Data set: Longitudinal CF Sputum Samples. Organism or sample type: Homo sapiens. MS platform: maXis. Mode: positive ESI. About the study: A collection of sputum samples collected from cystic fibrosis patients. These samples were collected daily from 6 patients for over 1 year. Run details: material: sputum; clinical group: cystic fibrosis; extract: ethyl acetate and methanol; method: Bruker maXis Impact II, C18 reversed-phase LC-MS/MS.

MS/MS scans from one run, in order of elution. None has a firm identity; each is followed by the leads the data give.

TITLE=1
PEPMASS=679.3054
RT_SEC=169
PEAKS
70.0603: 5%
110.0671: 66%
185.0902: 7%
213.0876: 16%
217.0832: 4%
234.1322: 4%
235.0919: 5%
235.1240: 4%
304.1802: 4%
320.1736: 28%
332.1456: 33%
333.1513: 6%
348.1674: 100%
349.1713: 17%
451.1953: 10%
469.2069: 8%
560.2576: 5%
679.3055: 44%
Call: Fragment formulas: 320.1736 C20H22N3O+, 213.0876 C10H9N6+. Ion formula probably C29H43N8O11+. Confidence 0.65.
Candidates for C29H42N8O11 [M+H]+, with the chance of each: CC(C)C(NC(=O)C1CCC(=O)N1)C(=O)NC(Cc1cnc[nH]1)C(=O)N1CCCC1C(=O)NC(CC(=O)O)C(=O)NC(C(=O)O)C(C)O (in silico), p=11%; something else, p=89%

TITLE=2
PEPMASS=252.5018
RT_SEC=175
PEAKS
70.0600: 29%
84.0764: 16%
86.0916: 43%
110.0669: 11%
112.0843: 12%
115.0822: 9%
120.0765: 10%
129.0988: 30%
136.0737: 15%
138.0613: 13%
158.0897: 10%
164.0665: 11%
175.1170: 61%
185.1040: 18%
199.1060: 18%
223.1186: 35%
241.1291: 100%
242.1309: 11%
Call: Formula: undetermined. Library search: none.

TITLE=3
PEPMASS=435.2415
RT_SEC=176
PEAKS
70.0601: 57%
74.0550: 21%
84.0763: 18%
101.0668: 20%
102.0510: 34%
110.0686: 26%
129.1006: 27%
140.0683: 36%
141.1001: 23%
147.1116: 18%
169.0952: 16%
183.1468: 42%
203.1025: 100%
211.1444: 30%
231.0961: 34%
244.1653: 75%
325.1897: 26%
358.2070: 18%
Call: Reads as magnesium adduct ion (MgC15H38N3O8Na+). Confidence 0.59.
